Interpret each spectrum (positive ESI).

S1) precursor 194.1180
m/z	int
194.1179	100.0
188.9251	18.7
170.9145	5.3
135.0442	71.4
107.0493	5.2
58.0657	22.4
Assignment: Tentatively (4-carboxyphenyl)methyl-trimethylazanium, C[N+](C)(C)Cc1ccc(C(=O)O)cc1 or a related isomer (C11H16NO2, [M]+). Eluted at 2 s.
Structure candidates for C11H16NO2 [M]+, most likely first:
  (4-carboxyphenyl)methyl-trimethylazanium, C[N+](C)(C)Cc1ccc(C(=O)O)cc1 0.39
  (3-carboxyphenyl)methyl-trimethylazanium, C[N+](C)(C)Cc1cccc(C(=O)O)c1 0.03
  something else 0.58
Peak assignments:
  58.0657 = C3H8N+
  107.0493 = C7H7O+ (loss of C4H9NO)
  135.0442 = C8H7O2+ (loss of C3H9N)
  194.1179 = C11H16NO2+ precursor

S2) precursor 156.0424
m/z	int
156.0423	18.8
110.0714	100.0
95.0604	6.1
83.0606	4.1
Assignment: Reads as inorganic or metal-containing ion. This scan alone may not settle the call. Eluted at 12 s.

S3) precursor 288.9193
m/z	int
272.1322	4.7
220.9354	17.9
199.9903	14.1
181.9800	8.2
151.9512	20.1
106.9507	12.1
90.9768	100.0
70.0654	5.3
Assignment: Reads as inorganic or metal-containing ion. Eluted at 13 s.

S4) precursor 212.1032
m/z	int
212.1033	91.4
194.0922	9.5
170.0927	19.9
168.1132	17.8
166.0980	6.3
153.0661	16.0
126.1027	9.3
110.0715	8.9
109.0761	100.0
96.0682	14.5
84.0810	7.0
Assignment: [M+H]+ of C9H13N3O3, probably N-Acetyl-3-methylhistidine, CC(=O)NC(Cc1cncn1C)C(=O)O. Eluted at 14 s.
Structure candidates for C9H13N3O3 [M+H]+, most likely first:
  N-Acetyl-3-methylhistidine, CC(=O)NC(Cc1cncn1C)C(=O)O 0.71
  N-Acetyl-1-methyl-histidine, CC(=O)NC(Cc1cn(C)cn1)C(=O)O 0.07
  something else 0.22
Peak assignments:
  84.0810 = C5H10N+
  109.0761 = C6H9N2+
  110.0715 = C5H8N3+ histidine immonium
  126.1027 = C6H12N3+ (loss of C3H2O3)
  153.0661 = C7H9N2O2+ (piece *C(Cc1cncn1C)C(=O)O)
  166.0980 = C8H12N3O+ (loss of CH2O2)
  168.1132 = C8H14N3O+ (loss of CO2)
  170.0927 = C7H12N3O2+ (loss of C2H2O)
  194.0922 = C9H12N3O2+ (loss of H2O)
  212.1033 = C9H14N3O3+ precursor

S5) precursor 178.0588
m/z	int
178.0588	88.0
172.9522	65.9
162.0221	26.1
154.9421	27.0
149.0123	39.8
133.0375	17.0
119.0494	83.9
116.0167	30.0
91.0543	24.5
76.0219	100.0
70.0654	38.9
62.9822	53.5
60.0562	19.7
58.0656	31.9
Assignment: Ion formula probably C6H9N3NaO2+. Some main peaks are unassigned, so the spectrum may be mixed. Eluted at 16 s.

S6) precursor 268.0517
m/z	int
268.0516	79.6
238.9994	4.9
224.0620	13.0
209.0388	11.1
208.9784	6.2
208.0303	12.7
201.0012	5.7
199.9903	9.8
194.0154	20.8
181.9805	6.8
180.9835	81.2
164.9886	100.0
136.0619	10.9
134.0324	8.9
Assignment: [M+K]+ of C9H15N3O2S, probably Ergothioneine, C[N+](C)(C)C(Cc1cnc([S-])[nH]1)C(=O)O. Likely class: Carboxylic acids and derivatives. This ion alone may not settle the call. Eluted at 17 s.
Peak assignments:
  164.9886 = C5H6KN2S+
  180.9835 = C5H6KN2OS+ (loss of C4H9NO)
  194.0154 = C6H9KN3S+ (loss of C3H6O2)
  208.0303 = C7H11KN3S+ (loss of C2H4O2)
  208.9784 = C6H6KN2O2S+ (piece *C(Cc1cnc([S-])[nH]1)C(=O)O)
  224.0620 = C8H15KN3S+ (loss of CO2)
  268.0516 = C9H15KN3O2S+ precursor

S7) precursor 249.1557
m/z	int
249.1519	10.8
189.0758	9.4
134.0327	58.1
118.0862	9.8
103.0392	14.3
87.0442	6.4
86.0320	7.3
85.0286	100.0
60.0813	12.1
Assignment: Small ions: 118.0862 C5H12NO2+, 87.0442 C4H7O2+, 85.0286 C4H5O2+, 60.0813 C3H10N+. Eluted at 18 s.

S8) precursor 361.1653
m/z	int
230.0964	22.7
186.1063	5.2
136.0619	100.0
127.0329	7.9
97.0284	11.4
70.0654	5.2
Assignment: Small ions: 136.0619 C5H6N5+, 97.0284 C5H5O2+, 70.0654 C4H8N+. Eluted at 19 s.

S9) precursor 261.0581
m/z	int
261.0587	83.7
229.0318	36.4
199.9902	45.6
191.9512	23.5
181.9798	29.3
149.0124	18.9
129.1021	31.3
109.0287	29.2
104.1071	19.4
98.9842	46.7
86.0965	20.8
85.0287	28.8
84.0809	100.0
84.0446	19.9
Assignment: Mass differences fit CH4O to 229.0318. Small ions: 109.0287 C6H5O2+, 85.0287 C4H5O2+, 84.0446 C4H6NO+. Eluted at 19 s.

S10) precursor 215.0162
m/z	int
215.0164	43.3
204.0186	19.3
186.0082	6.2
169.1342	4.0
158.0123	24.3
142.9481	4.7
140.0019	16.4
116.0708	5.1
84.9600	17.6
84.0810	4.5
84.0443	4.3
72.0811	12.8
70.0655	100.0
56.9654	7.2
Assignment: No annotation. Eluted at 20 s.

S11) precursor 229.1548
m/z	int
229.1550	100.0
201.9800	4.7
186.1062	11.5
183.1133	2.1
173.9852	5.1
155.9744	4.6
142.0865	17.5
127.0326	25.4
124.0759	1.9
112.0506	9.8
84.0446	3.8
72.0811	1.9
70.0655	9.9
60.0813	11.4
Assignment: The ion is C11H21N2O3+. This scan alone may not settle the call. Eluted at 22 s.

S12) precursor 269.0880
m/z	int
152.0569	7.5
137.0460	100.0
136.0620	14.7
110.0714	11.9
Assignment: [M+H]+ of C10H12N4O5, probably Inosine, O=c1nc[nH]c2c1ncn2C1OC(CO)C(O)C1O. Eluted at 23 s.
Structure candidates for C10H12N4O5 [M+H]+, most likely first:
  Inosine, O=c1nc[nH]c2c1ncn2C1OC(CO)C(O)C1O 0.90
  something else 0.10
Peak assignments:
  110.0714 = C5H8N3+
  137.0460 = C5H5N4O+ (piece *n1cnc2c(=O)nc[nH]c21)

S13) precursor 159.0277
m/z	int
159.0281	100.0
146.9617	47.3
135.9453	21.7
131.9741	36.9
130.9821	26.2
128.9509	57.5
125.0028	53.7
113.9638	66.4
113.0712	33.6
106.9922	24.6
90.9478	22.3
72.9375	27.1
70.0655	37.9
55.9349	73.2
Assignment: Reads as inorganic or metal-containing ion. This scan alone may not settle the call. Eluted at 24 s.

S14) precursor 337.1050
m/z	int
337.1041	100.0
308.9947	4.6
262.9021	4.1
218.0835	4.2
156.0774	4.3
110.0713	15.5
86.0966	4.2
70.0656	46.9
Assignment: Small ions: 110.0713 C5H8N3+, 86.0966 C5H12N+, 70.0656 C4H8N+. Candidate ion formulas, none certain: C16H13N6O3+ (score 0.14, explains 80%). Eluted at 34 s.

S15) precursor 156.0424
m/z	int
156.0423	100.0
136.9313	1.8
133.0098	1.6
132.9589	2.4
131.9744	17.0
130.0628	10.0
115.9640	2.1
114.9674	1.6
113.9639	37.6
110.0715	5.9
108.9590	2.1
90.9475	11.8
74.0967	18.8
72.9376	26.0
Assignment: Reads as inorganic or metal-containing ion. This scan alone may not settle the call. Eluted at 46 s.

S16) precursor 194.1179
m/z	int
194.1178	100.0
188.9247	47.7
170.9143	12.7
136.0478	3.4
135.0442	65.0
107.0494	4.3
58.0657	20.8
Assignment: Tentatively (4-carboxyphenyl)methyl-trimethylazanium, C[N+](C)(C)Cc1ccc(C(=O)O)cc1 or a related isomer (C11H16NO2, [M]+). Eluted at 68 s.
Structure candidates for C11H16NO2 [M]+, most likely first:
  (4-carboxyphenyl)methyl-trimethylazanium, C[N+](C)(C)Cc1ccc(C(=O)O)cc1 0.43
  (3-carboxyphenyl)methyl-trimethylazanium, C[N+](C)(C)Cc1cccc(C(=O)O)c1 0.03
  something else 0.54
Peak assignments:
  58.0657 = C3H8N+
  107.0494 = C7H7O+ (loss of C4H9NO)
  135.0442 = C8H7O2+ (loss of C3H9N)
  194.1178 = C11H16NO2+ precursor

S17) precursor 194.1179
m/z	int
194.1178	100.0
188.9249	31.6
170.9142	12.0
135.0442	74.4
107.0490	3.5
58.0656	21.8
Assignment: Tentatively (4-carboxyphenyl)methyl-trimethylazanium, C[N+](C)(C)Cc1ccc(C(=O)O)cc1 or a related isomer (C11H16NO2, [M]+). Eluted at 100 s.
Structure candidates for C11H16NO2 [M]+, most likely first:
  (4-carboxyphenyl)methyl-trimethylazanium, C[N+](C)(C)Cc1ccc(C(=O)O)cc1 0.43
  (3-carboxyphenyl)methyl-trimethylazanium, C[N+](C)(C)Cc1cccc(C(=O)O)c1 0.03
  something else 0.54
Peak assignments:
  58.0656 = C3H8N+
  107.0490 = C7H7O+ (loss of C4H9NO)
  135.0442 = C8H7O2+ (loss of C3H9N)
  194.1178 = C11H16NO2+ precursor

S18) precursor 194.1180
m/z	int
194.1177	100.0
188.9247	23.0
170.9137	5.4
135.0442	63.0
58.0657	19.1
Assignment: Tentatively (4-carboxyphenyl)methyl-trimethylazanium, C[N+](C)(C)Cc1ccc(C(=O)O)cc1 or a related isomer (C11H16NO2, [M]+). Eluted at 130 s.
Structure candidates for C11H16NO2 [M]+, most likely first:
  (4-carboxyphenyl)methyl-trimethylazanium, C[N+](C)(C)Cc1ccc(C(=O)O)cc1 0.43
  (3-carboxyphenyl)methyl-trimethylazanium, C[N+](C)(C)Cc1cccc(C(=O)O)c1 0.03
  something else 0.54
Peak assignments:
  58.0657 = C3H8N+
  135.0442 = C8H7O2+ (loss of C3H9N)
  194.1177 = C11H16NO2+ precursor

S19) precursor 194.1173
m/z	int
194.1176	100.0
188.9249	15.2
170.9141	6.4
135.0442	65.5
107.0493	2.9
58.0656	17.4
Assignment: Tentatively (4-carboxyphenyl)methyl-trimethylazanium, C[N+](C)(C)Cc1ccc(C(=O)O)cc1 or a related isomer (C11H16NO2, [M]+). Likely class: Benzene and substituted derivatives. Eluted at 160 s.
Structure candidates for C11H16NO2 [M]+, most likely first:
  (4-carboxyphenyl)methyl-trimethylazanium, C[N+](C)(C)Cc1ccc(C(=O)O)cc1 0.43
  (3-carboxyphenyl)methyl-trimethylazanium, C[N+](C)(C)Cc1cccc(C(=O)O)c1 0.03
  something else 0.54
Peak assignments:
  58.0656 = C3H8N+
  107.0493 = C7H7O+ (loss of C4H9NO)
  135.0442 = C8H7O2+ (loss of C3H9N)
  194.1176 = C11H16NO2+ precursor

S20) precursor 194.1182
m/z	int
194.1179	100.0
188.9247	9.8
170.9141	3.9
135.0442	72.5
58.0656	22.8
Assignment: [M]+ of C11H16NO2; best candidate, uncertain: (4-carboxyphenyl)methyl-trimethylazanium, C[N+](C)(C)Cc1ccc(C(=O)O)cc1. Eluted at 191 s.
Structure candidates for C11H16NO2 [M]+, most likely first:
  (4-carboxyphenyl)methyl-trimethylazanium, C[N+](C)(C)Cc1ccc(C(=O)O)cc1 0.57
  (3-carboxyphenyl)methyl-trimethylazanium, C[N+](C)(C)Cc1cccc(C(=O)O)c1 0.06
  something else 0.37
Peak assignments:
  58.0656 = C3H8N+
  135.0442 = C8H7O2+ (loss of C3H9N)
  194.1179 = C11H16NO2+ precursor

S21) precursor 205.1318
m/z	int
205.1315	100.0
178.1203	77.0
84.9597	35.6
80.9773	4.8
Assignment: Ion formula probably C10H18N2NaO+. This scan alone may not settle the call. Eluted at 197 s.
Peak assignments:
  178.1203 = C9H17NNaO+ (loss of HCN)
  205.1315 = C10H18N2NaO+ precursor

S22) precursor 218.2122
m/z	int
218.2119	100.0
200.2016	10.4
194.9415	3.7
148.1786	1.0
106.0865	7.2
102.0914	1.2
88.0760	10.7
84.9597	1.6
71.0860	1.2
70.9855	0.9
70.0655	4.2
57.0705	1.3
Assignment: [M+H]+ of C12H27NO2; best candidate, uncertain: 2-[2-hydroxyethyl(octyl)amino]ethanol, CCCCCCCCN(CCO)CCO. Likely class: Organonitrogen compounds. Eluted at 197 s.
Structure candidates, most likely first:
  2-[2-hydroxyethyl(octyl)amino]ethanol, CCCCCCCCN(CCO)CCO as [M+H]+ 0.58
  Dodecanoic acid, CCCCCCCCCCCC(=O)O as [M+NH4]+ 0.07
  something else 0.35
Peak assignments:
  57.0705 = C4H9+
  70.0655 = C4H8N+
  71.0860 = C5H11+
  88.0760 = C4H10NO+
  102.0914 = C5H12NO+
  106.0865 = C4H12NO2+
  200.2016 = C12H26NO+ (loss of H2O)
  218.2119 = C12H28NO2+ precursor

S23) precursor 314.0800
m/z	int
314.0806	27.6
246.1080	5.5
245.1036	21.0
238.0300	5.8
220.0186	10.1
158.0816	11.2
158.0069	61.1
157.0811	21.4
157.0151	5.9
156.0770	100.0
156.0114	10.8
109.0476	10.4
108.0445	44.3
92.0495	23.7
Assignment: Small ions: 158.0816 C7H12NO3+, 156.0770 C6H10N3O2+, 108.0445 C6H6NO+, 92.0495 C6H6N+. Eluted at 214 s.

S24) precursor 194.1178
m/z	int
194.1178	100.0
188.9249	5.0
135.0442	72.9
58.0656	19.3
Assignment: [M]+ of C11H16NO2; best candidate, uncertain: (4-carboxyphenyl)methyl-trimethylazanium, C[N+](C)(C)Cc1ccc(C(=O)O)cc1. Eluted at 221 s.
Structure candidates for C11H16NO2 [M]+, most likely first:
  (4-carboxyphenyl)methyl-trimethylazanium, C[N+](C)(C)Cc1ccc(C(=O)O)cc1 0.57
  (3-carboxyphenyl)methyl-trimethylazanium, C[N+](C)(C)Cc1cccc(C(=O)O)c1 0.06
  something else 0.37
Peak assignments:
  58.0656 = C3H8N+
  135.0442 = C8H7O2+ (loss of C3H9N)
  194.1178 = C11H16NO2+ precursor

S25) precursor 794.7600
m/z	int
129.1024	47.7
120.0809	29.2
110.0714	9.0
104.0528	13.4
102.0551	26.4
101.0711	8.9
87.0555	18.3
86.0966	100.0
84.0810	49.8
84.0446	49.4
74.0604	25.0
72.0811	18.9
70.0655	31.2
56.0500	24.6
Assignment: Small ions: 129.1024 C6H13N2O+, 120.0809 C8H10N+, 110.0714 C5H8N3+, 102.0551 C4H8NO2+, 101.0711 C4H9N2O+, 87.0555 C3H7N2O+, 86.0966 C5H12N+, 84.0810 C5H10N+, 84.0446 C4H6NO+, 74.0604 C3H8NO+, 72.0811 C4H10N+, 70.0655 C4H8N+, 56.0500 C3H6N+. Eluted at 245 s.

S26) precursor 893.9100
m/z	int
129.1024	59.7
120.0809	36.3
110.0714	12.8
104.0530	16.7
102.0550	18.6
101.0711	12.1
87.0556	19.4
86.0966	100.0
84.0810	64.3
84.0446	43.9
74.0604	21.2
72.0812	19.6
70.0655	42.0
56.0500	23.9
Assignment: Small ions: 129.1024 C6H13N2O+, 120.0809 C8H10N+, 110.0714 C5H8N3+, 102.0550 C4H8NO2+, 101.0711 C4H9N2O+, 87.0556 C3H7N2O+, 86.0966 C5H12N+, 84.0810 C5H10N+, 84.0446 C4H6NO+, 74.0604 C3H8NO+, 72.0812 C4H10N+, 70.0655 C4H8N+, 56.0500 C3H6N+. Eluted at 246 s.

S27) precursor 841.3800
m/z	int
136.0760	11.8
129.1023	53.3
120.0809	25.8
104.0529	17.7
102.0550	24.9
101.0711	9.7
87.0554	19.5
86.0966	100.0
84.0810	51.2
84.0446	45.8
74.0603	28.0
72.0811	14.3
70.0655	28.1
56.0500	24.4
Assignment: Small ions: 136.0760 C8H10NO+, 129.1023 C6H13N2O+, 120.0809 C8H10N+, 102.0550 C4H8NO2+, 101.0711 C4H9N2O+, 87.0554 C3H7N2O+, 86.0966 C5H12N+, 84.0810 C5H10N+, 84.0446 C4H6NO+, 74.0603 C3H8NO+, 72.0811 C4H10N+, 70.0655 C4H8N+, 56.0500 C3H6N+. Eluted at 246 s.

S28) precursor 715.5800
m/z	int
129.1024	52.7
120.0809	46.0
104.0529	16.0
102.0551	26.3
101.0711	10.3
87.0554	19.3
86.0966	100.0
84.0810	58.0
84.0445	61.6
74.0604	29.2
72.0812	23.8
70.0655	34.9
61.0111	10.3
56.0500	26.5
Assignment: Small ions: 129.1024 C6H13N2O+, 120.0809 C8H10N+, 102.0551 C4H8NO2+, 101.0711 C4H9N2O+, 87.0554 C3H7N2O+, 86.0966 C5H12N+, 84.0810 C5H10N+, 84.0445 C4H6NO+, 74.0604 C3H8NO+, 72.0812 C4H10N+, 70.0655 C4H8N+, 56.0500 C3H6N+. Eluted at 247 s.

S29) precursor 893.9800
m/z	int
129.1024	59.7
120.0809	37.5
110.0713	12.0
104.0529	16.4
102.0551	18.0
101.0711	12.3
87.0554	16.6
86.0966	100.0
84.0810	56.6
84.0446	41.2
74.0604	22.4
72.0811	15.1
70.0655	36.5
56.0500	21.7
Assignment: Small ions: 129.1024 C6H13N2O+, 120.0809 C8H10N+, 110.0713 C5H8N3+, 102.0551 C4H8NO2+, 101.0711 C4H9N2O+, 87.0554 C3H7N2O+, 86.0966 C5H12N+, 84.0810 C5H10N+, 84.0446 C4H6NO+, 74.0604 C3H8NO+, 72.0811 C4H10N+, 70.0655 C4H8N+, 56.0500 C3H6N+. Eluted at 247 s.

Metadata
Organism: Mus musculus
Instrument: Q Exactive
Method: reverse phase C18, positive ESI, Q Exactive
Extract: methanol-water (1:1)
Study: ABX 3D Mouse Plates 1-16
